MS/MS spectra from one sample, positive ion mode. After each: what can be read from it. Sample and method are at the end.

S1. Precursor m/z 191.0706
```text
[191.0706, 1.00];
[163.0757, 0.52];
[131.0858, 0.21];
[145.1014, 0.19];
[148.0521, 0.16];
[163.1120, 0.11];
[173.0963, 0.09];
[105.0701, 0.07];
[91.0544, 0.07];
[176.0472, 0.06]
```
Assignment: [M+H-H2O]+ of C11H12O4; a weak lead is 3,4-Dimethoxycinnamic acid, COc1ccc(C=CC(=O)O)cc1OC or something close to it. Estimated probability 0.65. Eluted at 150 s.
Fragment ions: 91.0544: C7H7+ | 105.0701: C8H9+ (loss of C3H2O3) | 148.0521: C9H8O2+• | 163.0757: C10H11O2+ (loss of CO) | 176.0472: C10H8O3+• | 191.0706: precursor
Structure candidates for C11H12O4 [M+H-H2O]+, most likely first: 0.44 3,4-Dimethoxycinnamic acid, COc1ccc(C=CC(=O)O)cc1OC | 0.03 3,5-Dimethoxycinnamic acid, COc1cc(C=CC(=O)O)cc(OC)c1 | 0.53 none of these

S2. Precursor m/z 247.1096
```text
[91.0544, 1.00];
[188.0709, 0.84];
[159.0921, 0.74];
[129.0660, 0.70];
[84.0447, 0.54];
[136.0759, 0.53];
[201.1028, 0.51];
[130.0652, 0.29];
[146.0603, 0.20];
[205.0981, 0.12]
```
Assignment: [M+H]+ of C13H14N2O3; a weak lead is N-Acetyltryptophan, CC(=O)NC(Cc1c[nH]c2ccccc12)C(=O)O or something close to it. Estimated probability 0.59. Eluted at 150 s.
Fragment ions: 84.0447: C4H6NO+ | 91.0544: C7H7+ | 129.0660: C5H9N2O2+ | 130.0652: C9H8N+ | 136.0759: C8H10NO+ | 146.0603: C9H8NO+ | 159.0921: C10H11N2+ (loss of C3H4O3) | 188.0709: C11H10NO2+ (loss of C2H5NO) | 201.1028: C12H13N2O+ (loss of CH2O2) | 205.0981: C11H13N2O2+ (loss of C2H2O)

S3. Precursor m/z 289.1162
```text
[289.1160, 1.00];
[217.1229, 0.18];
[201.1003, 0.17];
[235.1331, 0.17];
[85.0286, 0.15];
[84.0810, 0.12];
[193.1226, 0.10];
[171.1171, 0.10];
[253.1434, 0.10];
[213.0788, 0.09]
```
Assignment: Tentative composition C13H18N2NaO4+. Another ion of the same compound would help confirm this. Estimated probability 0.89. Eluted at 151 s.
Fragment ions: 84.0810: C5H10N+ | 85.0286: C4H5O2+ | 193.1226: C12H17O2+ (loss of CHN2NaO2) | 201.1003: C10H14N2NaO+ (loss of C3H4O3) | 213.0788: C13H11NO2+• | 289.1160: precursor

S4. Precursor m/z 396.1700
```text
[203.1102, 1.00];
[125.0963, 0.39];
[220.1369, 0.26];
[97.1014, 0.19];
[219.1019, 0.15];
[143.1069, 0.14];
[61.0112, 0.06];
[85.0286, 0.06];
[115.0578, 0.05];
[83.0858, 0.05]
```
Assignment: Tentative composition C16H30NO8S+. Estimated probability 0.78. Eluted at 152 s.
Fragment ions: 61.0112: C2H5S+ | 83.0858: C6H11+ | 85.0286: C4H5O2+ | 97.1014: C7H13+ | 115.0578: C6H11S+ | 125.0963: C8H13O+ | 143.1069: C8H15O2+ | 203.1102: C10H19O2S+ | 219.1019: C13H15O3+ | 220.1369: C10H22NO2S+

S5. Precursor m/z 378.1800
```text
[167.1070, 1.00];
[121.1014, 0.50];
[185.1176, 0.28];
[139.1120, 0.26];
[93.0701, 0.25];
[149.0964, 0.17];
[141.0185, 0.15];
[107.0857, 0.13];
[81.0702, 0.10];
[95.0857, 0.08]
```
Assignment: Small ions: 149.0964 C10H13O+, 139.1120 C9H15O+, 121.1014 C9H13+, 107.0857 C8H11+, 95.0857 C7H11+, 93.0701 C7H9+, 81.0702 C6H9+. No confident formula. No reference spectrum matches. Eluted at 152 s.

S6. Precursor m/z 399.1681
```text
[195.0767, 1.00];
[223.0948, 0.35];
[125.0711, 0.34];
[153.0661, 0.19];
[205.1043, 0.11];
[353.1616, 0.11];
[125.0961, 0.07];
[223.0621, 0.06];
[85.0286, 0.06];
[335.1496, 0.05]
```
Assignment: Tentative composition C20H23N4O5+. This scan alone may not settle the call. Estimated probability 0.74. Eluted at 152 s.
Fragment ions: 85.0286: C4H5O2+ | 125.0711: C6H9N2O+ | 125.0961: C8H13O+ | 153.0661: C7H9N2O2+ | 195.0767: C9H11N2O3+ | 223.0621: C12H7N4O+ | 223.0948: C10H13N3O3+• | 335.1496: C19H19N4O2+ (loss of CH2O2 + H2O) | 353.1616: C19H21N4O3+ (loss of CH2O2)
Structure candidates for C20H22N4O5 [M+H]+, most likely first: 0.13 O=C(CC1NC(=O)C2CCCN2C1=O)NC(Cc1c[nH]c2ccccc12)C(=O)O (in silico) | 0.87 none of these

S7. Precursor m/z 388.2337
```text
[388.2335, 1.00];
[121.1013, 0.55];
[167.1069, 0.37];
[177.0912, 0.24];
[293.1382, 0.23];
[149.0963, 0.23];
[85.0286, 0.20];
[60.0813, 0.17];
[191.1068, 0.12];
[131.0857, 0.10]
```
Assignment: Tentatively the lipid CAR 12:2;O3 (C19H33NO7, [M+H]+). Estimated probability 0.58. Eluted at 153 s.
Fragment ions: 60.0813: C3H10N+ | 85.0286: C4H5O2+ | 121.1013: C9H13+ | 131.0857: C10H11+ | 149.0963: C10H13O+ | 167.1069: C10H15O2+ | 177.0912: C11H13O2+ | 191.1068: C12H15O2+ | 293.1382: C16H21O5+ (loss of C3H13NO2) | 388.2335: precursor

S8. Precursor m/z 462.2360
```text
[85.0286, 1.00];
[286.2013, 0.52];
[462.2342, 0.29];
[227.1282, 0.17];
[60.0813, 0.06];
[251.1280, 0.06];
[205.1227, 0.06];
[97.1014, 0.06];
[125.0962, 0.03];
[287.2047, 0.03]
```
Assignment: Likely formula C21H35NO10 ([M+H]+, ion C21H36NO10+). Estimated probability 0.86. Eluted at 153 s.
Fragment ions: 60.0813: C3H10N+ | 85.0286: C4H5O2+ | 97.1014: C7H13+ | 205.1227: C13H17O2+ | 227.1282: C12H19O4+ | 251.1280: C14H19O4+ | 286.2013: C15H28NO4+ | 462.2342: precursor

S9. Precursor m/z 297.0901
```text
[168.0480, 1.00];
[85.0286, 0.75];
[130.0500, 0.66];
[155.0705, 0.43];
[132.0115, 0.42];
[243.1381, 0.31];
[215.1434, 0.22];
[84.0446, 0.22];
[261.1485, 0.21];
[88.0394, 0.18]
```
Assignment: Neutral losses: C5H7NO3 to 168.0480. Small ions: 155.0705 C8H11O3+, 130.0500 C5H8NO3+, 88.0394 C3H6NO2+, 85.0286 C4H5O2+, 84.0446 C4H6NO+. Candidate ion formulas, none certain: C13H17N2O4S+ 0.17. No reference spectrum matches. Eluted at 154 s.

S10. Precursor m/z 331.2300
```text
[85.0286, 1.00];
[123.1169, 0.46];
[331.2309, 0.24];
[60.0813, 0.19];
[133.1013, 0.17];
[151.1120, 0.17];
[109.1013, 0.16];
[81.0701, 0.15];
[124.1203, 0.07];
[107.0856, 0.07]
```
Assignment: Small ions: 123.1169 C9H15+, 109.1013 C8H13+, 107.0856 C8H11+, 85.0286 C4H5O2+, 81.0701 C6H9+, 60.0813 C3H10N+. No confident formula. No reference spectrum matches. Eluted at 154 s.

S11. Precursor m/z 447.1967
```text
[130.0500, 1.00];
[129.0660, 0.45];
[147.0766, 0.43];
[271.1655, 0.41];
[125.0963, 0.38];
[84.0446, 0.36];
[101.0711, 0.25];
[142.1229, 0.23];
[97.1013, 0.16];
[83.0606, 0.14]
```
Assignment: Likely formula C19H30N2O10 ([M+H]+, ion C19H31N2O10+). Estimated probability 0.82. Eluted at 155 s.
Fragment ions: 83.0606: C4H7N2+ | 84.0446: C4H6NO+ | 97.1013: C7H13+ | 101.0711: C4H9N2O+ | 125.0963: C8H13O+ | 129.0660: C5H9N2O2+ | 130.0500: C5H8NO3+ | 142.1229: C8H16NO+ | 147.0766: C5H11N2O3+ | 271.1655: C13H23N2O4+

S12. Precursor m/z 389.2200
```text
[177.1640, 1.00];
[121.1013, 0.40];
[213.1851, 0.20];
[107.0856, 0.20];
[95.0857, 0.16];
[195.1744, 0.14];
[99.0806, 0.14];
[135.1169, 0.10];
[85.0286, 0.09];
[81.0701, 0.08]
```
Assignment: Likely formula C19H32O8 ([M+H]+, ion C19H33O8+). Estimated probability 0.86. Eluted at 156 s.
Fragment ions: 81.0701: C6H9+ | 85.0286: C4H5O2+ | 95.0857: C7H11+ | 99.0806: C6H11O+ | 107.0856: C8H11+ | 121.1013: C9H13+ | 135.1169: C10H15+ | 177.1640: C13H21+ | 195.1744: C13H23O+ | 213.1851: C13H25O2+

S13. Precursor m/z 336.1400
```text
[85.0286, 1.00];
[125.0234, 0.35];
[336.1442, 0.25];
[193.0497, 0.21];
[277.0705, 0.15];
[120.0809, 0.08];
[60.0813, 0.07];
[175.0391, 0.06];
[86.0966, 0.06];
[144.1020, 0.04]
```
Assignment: Small ions: 120.0809 C8H10N+, 86.0966 C5H12N+, 85.0286 C4H5O2+, 60.0813 C3H10N+. No confident formula. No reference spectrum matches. Eluted at 157 s.

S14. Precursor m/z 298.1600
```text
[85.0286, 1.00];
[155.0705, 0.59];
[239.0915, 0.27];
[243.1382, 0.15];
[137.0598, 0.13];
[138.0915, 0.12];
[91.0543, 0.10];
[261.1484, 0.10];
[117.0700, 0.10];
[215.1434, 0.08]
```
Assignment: Small ions: 117.0700 C9H9+, 91.0543 C7H7+, 85.0286 C4H5O2+. No confident formula. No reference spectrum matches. Eluted at 157 s.

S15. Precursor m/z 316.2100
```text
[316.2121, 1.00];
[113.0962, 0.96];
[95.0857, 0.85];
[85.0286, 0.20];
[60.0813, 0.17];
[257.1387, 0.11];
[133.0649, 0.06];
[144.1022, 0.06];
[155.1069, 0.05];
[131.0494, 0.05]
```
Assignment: Likely formula C16H29NO5 ([M+H]+, ion C16H30NO5+). Estimated probability 0.88. Eluted at 158 s.
Fragment ions: 60.0813: C3H10N+ | 85.0286: C4H5O2+ | 95.0857: C7H11+ | 113.0962: C7H13O+ | 131.0494: C9H7O+ | 133.0649: C9H9O+ | 144.1022: C7H14NO2+ | 155.1069: C9H15O2+ | 257.1387: C13H21O5+ (loss of C3H9N) | 316.2121: precursor

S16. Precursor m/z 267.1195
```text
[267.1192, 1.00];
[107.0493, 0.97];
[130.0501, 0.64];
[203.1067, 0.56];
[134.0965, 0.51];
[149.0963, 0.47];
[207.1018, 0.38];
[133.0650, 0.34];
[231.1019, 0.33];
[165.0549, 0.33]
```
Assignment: Tentative composition C12H20NaO5+. Another ion of the same compound would help confirm this. Estimated probability 0.80. Eluted at 159 s.
Fragment ions: 107.0493: C7H7O+ | 133.0650: C9H9O+ | 149.0963: C10H13O+ | 165.0549: C9H9O3+ | 207.1018: C12H15O3+ (loss of H5NaO2) | 267.1192: precursor

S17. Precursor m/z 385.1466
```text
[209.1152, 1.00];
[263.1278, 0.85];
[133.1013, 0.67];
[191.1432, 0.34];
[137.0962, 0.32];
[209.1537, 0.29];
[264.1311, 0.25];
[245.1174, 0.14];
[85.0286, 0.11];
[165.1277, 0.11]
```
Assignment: Likely formula C16H26O9 ([M+Na]+, ion C16H26NaO9+). Estimated probability 0.84. Eluted at 159 s.
Fragment ions: 85.0286: C4H5O2+ | 133.1013: C10H13+ | 137.0962: C9H13O+ | 165.1277: C11H17O+ | 191.1432: C13H19O+ | 209.1152: C10H18NaO3+ | 209.1537: C13H21O2+ | 245.1174: C15H17O3+ | 263.1278: C15H19O4+

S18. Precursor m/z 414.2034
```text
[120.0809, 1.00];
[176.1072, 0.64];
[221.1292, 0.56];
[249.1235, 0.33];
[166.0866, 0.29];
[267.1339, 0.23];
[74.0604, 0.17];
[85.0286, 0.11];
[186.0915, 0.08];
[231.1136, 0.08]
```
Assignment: Likely Phe-Thr-Phe, CC(O)C(NC(=O)C(N)Cc1ccccc1)C(=O)NC(Cc1ccccc1)C(=O)O or a close isomer (C22H27N3O5, [M+H]+). Likely class: Polypeptides. Estimated probability 0.74. Eluted at 159 s.
Fragment ions: 74.0604: C3H8NO+ | 85.0286: C4H5O2+ | 120.0809: C8H10N+ | 166.0866: C9H12NO2+ | 176.1072: C11H14NO+ | 186.0915: C12H12NO+ | 221.1292: C12H17N2O2+ | 231.1136: C13H15N2O2+ | 249.1235: C13H17N2O3+ | 267.1339: C13H19N2O4+
Structure candidates for C22H27N3O5 [M+H]+, most likely first: 0.74 Phe-Thr-Phe, CC(O)C(NC(=O)C(N)Cc1ccccc1)C(=O)NC(Cc1ccccc1)C(=O)O | 0.26 none of these

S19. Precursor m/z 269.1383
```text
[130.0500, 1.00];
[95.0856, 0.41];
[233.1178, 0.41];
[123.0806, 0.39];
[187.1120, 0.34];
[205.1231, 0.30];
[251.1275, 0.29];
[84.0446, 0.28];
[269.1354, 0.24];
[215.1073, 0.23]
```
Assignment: Tentative composition C14H21O5+. This scan alone may not settle the call. Estimated probability 0.79. Eluted at 160 s.
Fragment ions: 95.0856: C7H11+ | 123.0806: C8H11O+ | 187.1120: C13H15O+ (loss of CH6O4) | 205.1231: C13H17O2+ (loss of CH2O2 + H2O) | 215.1073: C14H15O2+ (loss of 3 H2O) | 233.1178: C14H17O3+ (loss of 2 H2O) | 251.1275: C14H19O4+ (loss of H2O)

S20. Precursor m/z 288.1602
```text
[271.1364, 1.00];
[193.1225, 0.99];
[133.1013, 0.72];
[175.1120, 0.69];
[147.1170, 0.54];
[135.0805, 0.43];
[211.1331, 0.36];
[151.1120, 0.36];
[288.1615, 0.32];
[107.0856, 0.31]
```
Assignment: Tentative composition C17H22NO3+. Another ion of the same compound would help confirm this. Estimated probability 0.65. Eluted at 161 s.
Fragment ions: 107.0856: C8H11+ | 133.1013: C10H13+ | 135.0805: C9H11O+ | 147.1170: C11H15+ | 151.1120: C10H15O+ | 175.1120: C12H15O+ | 193.1225: C12H17O2+ (loss of C5H5NO) | 211.1331: C12H19O3+ (loss of C5H3N) | 288.1615: precursor

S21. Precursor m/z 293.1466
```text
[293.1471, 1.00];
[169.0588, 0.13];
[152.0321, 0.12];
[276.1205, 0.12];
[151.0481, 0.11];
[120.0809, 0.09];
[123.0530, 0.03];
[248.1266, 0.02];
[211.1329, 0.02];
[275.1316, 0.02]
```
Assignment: Tentatively the lipid FA 8:1 amide of glutamine (C13H22N2O4, [M+Na]+). Estimated probability 0.50. Eluted at 161 s.
Fragment ions: 120.0809: C8H10N+ | 123.0530: C4H8N2NaO+ | 151.0481: C5H8N2NaO2+ | 152.0321: C5H7NNaO3+ | 169.0588: C5H10N2NaO3+ | 211.1329: C12H19O3+ (loss of CH3N2NaO) | 248.1266: C12H19NNaO3+ (loss of CH3NO) | 276.1205: C13H19NNaO4+ (loss of NH3) | 293.1471: precursor

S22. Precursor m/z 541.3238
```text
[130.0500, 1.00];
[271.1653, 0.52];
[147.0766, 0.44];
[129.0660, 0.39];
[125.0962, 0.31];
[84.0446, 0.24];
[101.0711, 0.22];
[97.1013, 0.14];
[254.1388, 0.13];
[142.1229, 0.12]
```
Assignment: Tentative composition C26H45N4O8+. Estimated probability 0.85. Eluted at 163 s.
Fragment ions: 84.0446: C4H6NO+ | 97.1013: C7H13+ | 101.0711: C4H9N2O+ | 125.0962: C8H13O+ | 129.0660: C5H9N2O2+ | 130.0500: C5H8NO3+ | 142.1229: C8H16NO+ | 147.0766: C5H11N2O3+ | 254.1388: C13H20NO4+ | 271.1653: C13H23N2O4+

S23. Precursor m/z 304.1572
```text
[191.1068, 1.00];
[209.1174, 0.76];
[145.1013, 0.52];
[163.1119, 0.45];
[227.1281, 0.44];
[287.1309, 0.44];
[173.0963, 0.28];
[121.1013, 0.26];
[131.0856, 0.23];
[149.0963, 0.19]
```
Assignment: Tentative composition C14H26NO4S+. This scan alone may not settle the call. Estimated probability 0.88. Eluted at 163 s.
Fragment ions: 121.1013: C9H13+ | 131.0856: C10H11+ | 145.1013: C11H13+ | 149.0963: C10H13O+ | 163.1119: C11H15O+ | 173.0963: C12H13O+ | 191.1068: C12H15O2+ | 209.1174: C12H17O3+ (loss of C2H9NOS) | 227.1281: C12H19O4+ (loss of C2H7NS) | 287.1309: C14H23O4S+ (loss of NH3)

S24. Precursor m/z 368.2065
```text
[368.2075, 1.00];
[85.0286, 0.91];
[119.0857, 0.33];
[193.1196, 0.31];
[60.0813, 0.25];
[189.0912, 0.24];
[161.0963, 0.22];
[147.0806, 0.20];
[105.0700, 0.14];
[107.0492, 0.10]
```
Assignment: Tentatively the lipid CAR 12:4;O2 (C19H29NO6, [M+H]+). Estimated probability 0.51. Eluted at 164 s.
Fragment ions: 60.0813: C3H10N+ | 85.0286: C4H5O2+ | 105.0700: C8H9+ | 107.0492: C7H7O+ | 119.0857: C9H11+ | 147.0806: C10H11O+ | 161.0963: C11H13O+ | 189.0912: C12H13O2+ | 368.2075: precursor

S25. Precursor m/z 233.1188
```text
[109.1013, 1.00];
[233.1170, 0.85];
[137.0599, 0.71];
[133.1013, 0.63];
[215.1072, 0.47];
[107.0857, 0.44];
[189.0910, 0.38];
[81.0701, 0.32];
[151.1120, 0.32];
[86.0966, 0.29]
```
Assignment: Neutral losses: H2O to 215.1072. Small ions: 151.1120 C10H15O+, 133.1013 C10H13+, 109.1013 C8H13+, 107.0857 C8H11+, 81.0701 C6H9+. No confident formula. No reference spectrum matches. Eluted at 165 s.

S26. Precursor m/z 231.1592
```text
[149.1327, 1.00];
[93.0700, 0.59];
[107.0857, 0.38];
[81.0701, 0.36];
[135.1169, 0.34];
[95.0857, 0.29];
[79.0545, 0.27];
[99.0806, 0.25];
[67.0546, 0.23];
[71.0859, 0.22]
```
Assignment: Small ions: 99.0806 C6H11O+, 95.0857 C7H11+, 81.0701 C6H9+, 71.0859 C5H11+, 67.0546 C5H7+. No confident formula. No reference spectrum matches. Eluted at 167 s.

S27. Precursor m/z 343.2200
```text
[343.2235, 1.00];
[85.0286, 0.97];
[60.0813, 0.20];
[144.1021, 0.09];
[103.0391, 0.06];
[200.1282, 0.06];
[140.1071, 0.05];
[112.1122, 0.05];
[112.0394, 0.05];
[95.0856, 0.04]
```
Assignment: Likely formula C17H30N2O5 ([M+H]+, ion C17H31N2O5+). Estimated probability 0.75. Eluted at 168 s.
Fragment ions: 60.0813: C3H10N+ | 85.0286: C4H5O2+ | 103.0391: C4H7O3+ | 112.0394: C5H6NO2+ | 112.1122: C7H14N+ | 140.1071: C8H14NO+ | 144.1021: C7H14NO2+ | 200.1282: C10H18NO3+ | 343.2235: precursor

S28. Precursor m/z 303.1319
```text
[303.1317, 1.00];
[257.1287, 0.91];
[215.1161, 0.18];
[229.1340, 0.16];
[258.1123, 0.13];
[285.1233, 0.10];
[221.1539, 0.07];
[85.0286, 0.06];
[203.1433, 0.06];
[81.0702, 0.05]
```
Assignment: Ion formula C14H20N2NaO4+; adduct and structure open. Another ion of the same compound would help confirm this. Eluted at 169 s.

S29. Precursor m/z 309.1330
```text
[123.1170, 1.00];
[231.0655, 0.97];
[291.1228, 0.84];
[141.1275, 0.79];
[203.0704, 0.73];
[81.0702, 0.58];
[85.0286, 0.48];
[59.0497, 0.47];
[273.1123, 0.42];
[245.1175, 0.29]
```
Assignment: Tentative composition C14H22NaO6+. Estimated probability 0.61. Eluted at 169 s.
Fragment ions: 59.0497: C3H7O+ | 81.0702: C6H9+ | 85.0286: C4H5O2+ | 123.1170: C9H15+ | 141.1275: C9H17O+ | 203.0704: C12H11O3+

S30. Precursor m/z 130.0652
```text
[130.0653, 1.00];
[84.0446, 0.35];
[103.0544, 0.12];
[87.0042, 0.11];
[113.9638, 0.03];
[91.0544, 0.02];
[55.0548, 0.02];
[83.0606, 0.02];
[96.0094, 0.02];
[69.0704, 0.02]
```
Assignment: Ion formula C9H8N+; adduct and structure open. This scan alone may not settle the call. Eluted at 169 s.

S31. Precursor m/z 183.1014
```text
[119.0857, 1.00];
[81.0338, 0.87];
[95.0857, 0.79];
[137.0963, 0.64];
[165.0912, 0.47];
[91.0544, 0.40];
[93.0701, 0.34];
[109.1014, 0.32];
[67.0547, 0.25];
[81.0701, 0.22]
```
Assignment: Likely formula C10H14O3 ([M+H]+, ion C10H15O3+). Estimated probability 0.79. Eluted at 171 s.
Fragment ions: 67.0547: C5H7+ | 81.0338: C5H5O+ | 81.0701: C6H9+ | 91.0544: C7H7+ (loss of C3H8O3) | 93.0701: C7H9+ (loss of C3H6O3) | 95.0857: C7H11+ (loss of C3H4O3) | 109.1014: C8H13+ (loss of C2H2O3) | 119.0857: C9H11+ (loss of CH2O2 + H2O) | 137.0963: C9H13O+ (loss of CH2O2) | 165.0912: C10H13O2+ (loss of H2O)

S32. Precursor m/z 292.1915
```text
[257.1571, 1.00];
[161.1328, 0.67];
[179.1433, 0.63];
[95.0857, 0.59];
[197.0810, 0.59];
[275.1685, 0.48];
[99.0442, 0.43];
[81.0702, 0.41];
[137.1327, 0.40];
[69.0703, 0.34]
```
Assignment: Small ions: 161.1328 C12H17+, 137.1327 C10H17+, 99.0442 C5H7O2+, 95.0857 C7H11+, 81.0702 C6H9+, 69.0703 C5H9+. No confident formula. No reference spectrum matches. Eluted at 171 s.

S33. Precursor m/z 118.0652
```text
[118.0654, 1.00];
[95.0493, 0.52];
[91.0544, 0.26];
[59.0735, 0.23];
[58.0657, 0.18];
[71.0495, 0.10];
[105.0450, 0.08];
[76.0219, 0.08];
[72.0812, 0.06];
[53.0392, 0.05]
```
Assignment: Ion formula C8H8N+; adduct and structure open. Eluted at 172 s.

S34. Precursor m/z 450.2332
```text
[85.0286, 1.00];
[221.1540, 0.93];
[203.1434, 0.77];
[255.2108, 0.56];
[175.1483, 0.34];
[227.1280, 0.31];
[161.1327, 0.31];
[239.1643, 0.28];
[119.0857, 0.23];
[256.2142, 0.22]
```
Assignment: Tentative composition C20H36NO10+. This scan alone may not settle the call. Estimated probability 0.60. Eluted at 172 s.
Fragment ions: 85.0286: C4H5O2+ | 119.0857: C9H11+ | 161.1327: C12H17+ | 175.1483: C13H19+ | 203.1434: C14H19O+ | 221.1540: C14H21O2+ | 227.1280: C12H19O4+ | 239.1643: C14H23O3+ | 255.2108: C19H27+

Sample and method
Organism or sample type: Homo sapiens
MS platform: Q Exactive
Preparation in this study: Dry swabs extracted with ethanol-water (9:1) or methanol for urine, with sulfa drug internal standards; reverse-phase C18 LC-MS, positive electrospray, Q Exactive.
Extract: methanol
Material: urine
Method: C18 positive ESI, Q Exactive
Clinical group: healthy
Study: Amerindians UrbanizationGradient
MassIVE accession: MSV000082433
